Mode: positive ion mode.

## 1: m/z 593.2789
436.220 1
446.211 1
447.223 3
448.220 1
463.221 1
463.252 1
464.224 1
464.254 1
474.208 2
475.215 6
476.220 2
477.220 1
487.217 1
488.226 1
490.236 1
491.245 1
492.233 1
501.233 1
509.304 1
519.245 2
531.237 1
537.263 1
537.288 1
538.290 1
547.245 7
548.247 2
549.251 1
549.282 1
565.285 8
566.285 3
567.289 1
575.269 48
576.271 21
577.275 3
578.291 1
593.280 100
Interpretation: Losses from the precursor: H2O to 575.269, CO to 565.285. RT 8.6 min.

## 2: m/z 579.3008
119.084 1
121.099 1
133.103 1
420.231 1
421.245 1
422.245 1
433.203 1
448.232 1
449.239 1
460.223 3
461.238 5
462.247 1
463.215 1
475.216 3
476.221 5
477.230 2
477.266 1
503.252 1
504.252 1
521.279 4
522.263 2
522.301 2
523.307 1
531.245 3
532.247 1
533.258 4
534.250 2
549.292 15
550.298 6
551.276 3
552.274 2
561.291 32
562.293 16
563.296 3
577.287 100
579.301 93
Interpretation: Tentative formulas, best first: C32H43N4O4S+ 0.12. Losses from the precursor: H2O to 561.291, CH2O to 549.292. RT 9.4 min.

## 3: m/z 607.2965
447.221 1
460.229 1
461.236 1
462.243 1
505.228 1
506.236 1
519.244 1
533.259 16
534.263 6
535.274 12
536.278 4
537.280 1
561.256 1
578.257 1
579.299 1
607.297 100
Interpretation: Tentative formulas, best first: C28H47O14+ 0.22. RT 9.0 min.

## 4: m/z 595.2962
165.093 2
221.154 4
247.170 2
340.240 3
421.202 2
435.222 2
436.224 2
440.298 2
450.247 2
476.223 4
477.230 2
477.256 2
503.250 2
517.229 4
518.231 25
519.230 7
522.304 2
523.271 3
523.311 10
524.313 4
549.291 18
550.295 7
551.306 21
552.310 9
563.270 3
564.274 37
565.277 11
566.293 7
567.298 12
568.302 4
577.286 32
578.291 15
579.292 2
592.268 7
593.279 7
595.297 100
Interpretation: Tentative formulas, best first: C40H39N2O3+ 0.24. Losses from the precursor: H2O to 577.286, CO to 567.298, CO2 to 551.306, CH2O2 to 549.291. RT 9.3 min.

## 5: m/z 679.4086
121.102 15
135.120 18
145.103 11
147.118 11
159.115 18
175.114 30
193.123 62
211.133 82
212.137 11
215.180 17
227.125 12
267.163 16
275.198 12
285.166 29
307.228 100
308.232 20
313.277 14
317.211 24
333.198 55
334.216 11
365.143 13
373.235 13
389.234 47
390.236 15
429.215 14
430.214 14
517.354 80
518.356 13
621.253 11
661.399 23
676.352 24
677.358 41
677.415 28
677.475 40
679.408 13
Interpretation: Tentative formulas, best first: C43H55N2O5+ 0.08. Losses from the precursor: H2O to 661.399, C6H10O5 to 517.354. Small ions: 121.102 C9H13+. RT 8.5 min.

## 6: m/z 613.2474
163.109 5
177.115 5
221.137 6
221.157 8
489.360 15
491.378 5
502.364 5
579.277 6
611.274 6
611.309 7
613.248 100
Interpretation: Ion formula probably C33H39O11+. What was isolated is the M+2 isotope of that ion. RT 9.3 min.

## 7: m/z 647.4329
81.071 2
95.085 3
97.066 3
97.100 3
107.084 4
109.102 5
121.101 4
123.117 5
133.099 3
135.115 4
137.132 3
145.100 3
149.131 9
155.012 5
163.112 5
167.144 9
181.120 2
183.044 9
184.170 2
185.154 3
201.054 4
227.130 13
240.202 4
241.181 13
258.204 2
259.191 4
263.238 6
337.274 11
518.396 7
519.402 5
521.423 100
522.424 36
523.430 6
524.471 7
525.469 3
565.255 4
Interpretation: Ion C34H64O9P+, likely [M+H]+ of C34H63O9P; structure open. RT 9.1 min.
Assigned peaks: 521.423 C32H57O5+; 519.402 C32H55O5+; 337.274 C21H37O3+; 263.238 C18H31O+; 259.191 C14H27O4+; 241.181 C14H25O3+; 227.130 C12H19O4+; 183.044 C12H7O2+; 163.112 C11H15O+; 149.131 C11H17+; 123.117 C9H15+; 109.102 C8H13+
Chance of each structure for C34H63O9P [M+H]+: CCCCCC=CCC=CCCCCCCCC(=O)OC(COC(=O)CCCCCCCCCCO)COP(=O)(O)OCC (in silico): 0.11; CCCCCC=CCC=CCCCCCCCC(=O)OCC(COP(=O)(O)OCC)OC(=O)CCCCCCCCCCO (in silico): 0.05; none of these: 0.84

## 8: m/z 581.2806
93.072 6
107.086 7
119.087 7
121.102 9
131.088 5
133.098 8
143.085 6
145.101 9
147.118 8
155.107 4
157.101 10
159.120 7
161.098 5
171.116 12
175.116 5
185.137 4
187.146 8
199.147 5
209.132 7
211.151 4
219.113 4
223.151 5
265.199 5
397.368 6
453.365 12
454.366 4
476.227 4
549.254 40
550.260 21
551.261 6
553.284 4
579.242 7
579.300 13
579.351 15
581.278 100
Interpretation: Losses from the precursor: CO to 553.284, CH4O to 549.254. Small ions: 157.101 C12H13+, 121.102 C9H13+, 107.086 C8H11+. RT 9.0 min.

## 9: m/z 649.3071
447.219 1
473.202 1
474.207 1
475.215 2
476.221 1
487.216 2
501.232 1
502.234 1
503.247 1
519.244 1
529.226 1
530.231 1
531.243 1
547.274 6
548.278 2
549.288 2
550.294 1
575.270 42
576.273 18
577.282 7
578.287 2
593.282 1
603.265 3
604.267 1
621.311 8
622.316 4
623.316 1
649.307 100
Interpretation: Tentative formulas, best first: C30H49O15+ 0.25. Losses from the precursor: CO to 621.311. RT 9.3 min.

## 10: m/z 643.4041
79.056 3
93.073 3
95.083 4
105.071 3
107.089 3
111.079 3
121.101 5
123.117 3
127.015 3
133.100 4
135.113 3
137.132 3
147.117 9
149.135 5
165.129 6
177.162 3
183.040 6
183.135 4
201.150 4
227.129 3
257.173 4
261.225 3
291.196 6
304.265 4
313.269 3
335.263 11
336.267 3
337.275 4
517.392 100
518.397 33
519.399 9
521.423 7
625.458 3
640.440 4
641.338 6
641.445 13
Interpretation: Small ions: 165.129 C11H17O+, 147.117 C11H15+. RT 9.0 min.

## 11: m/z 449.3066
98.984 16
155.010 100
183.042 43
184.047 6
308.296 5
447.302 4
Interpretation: Ion formula probably C23H46O6P+. This ion alone may not settle the call. RT 8.8 min.
Assigned peaks: 183.042 C5H12O5P+; 155.010 C3H8O5P+; 98.984 H4O4P+

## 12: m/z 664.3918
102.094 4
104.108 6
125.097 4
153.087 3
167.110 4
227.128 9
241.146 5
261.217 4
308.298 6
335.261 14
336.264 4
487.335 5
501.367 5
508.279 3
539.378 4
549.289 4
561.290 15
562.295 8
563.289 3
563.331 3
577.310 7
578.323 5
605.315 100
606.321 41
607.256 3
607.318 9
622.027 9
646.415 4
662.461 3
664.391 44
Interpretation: Losses from the precursor: C3H9N to 605.315. Small ions: 104.108 C5H14NO+. RT 8.4 min.

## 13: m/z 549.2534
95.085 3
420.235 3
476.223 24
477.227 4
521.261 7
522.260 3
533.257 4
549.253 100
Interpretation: Losses from the precursor: CO to 521.261. Small ions: 95.085 C7H11+. RT 8.4 min.

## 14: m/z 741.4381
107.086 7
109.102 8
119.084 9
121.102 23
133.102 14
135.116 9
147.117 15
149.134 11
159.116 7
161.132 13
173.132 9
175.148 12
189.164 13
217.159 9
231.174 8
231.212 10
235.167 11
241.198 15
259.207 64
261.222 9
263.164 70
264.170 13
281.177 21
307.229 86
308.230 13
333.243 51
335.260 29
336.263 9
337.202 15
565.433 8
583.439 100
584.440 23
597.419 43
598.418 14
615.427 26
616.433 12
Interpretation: Tentative formulas, best first: C46H61O8+ 0.16. Small ions: 161.132 C12H17+, 147.117 C11H15+, 133.102 C10H13+, 121.102 C9H13+, 109.102 C8H13+, 107.086 C8H11+. RT 8.7 min.

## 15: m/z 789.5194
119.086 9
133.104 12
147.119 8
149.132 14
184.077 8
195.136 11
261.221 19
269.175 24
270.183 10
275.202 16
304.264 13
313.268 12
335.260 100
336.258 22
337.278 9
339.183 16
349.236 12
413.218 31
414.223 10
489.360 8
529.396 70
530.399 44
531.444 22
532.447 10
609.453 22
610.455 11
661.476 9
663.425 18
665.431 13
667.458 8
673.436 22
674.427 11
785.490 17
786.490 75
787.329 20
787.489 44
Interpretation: Losses from the precursor: C6H12O6 to 609.453. Small ions: 149.132 C11H17+, 119.086 C9H11+. RT 8.8 min.

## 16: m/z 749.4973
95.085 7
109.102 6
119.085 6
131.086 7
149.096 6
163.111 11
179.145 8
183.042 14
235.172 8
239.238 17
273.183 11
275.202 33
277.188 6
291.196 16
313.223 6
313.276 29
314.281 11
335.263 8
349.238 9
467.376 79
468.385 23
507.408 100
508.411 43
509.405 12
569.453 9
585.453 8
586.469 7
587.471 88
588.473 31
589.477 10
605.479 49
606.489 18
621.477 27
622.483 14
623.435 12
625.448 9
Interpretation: Tentative formulas, best first: C46H69O8+ 0.15; C39H74O11P+ 0.11. Small ions: 109.102 C8H13+. RT 8.9 min.

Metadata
Source given for the study: food metagenome
Mass spectrometer: maXis
Sample metadata: setting: food; extract: ethanol; material: Garden Broccoli from heirloom seeds; food type: Broccoli_raw; method: C18 RP-UHPLC, positive mode, Bruker maXis Impact
Project: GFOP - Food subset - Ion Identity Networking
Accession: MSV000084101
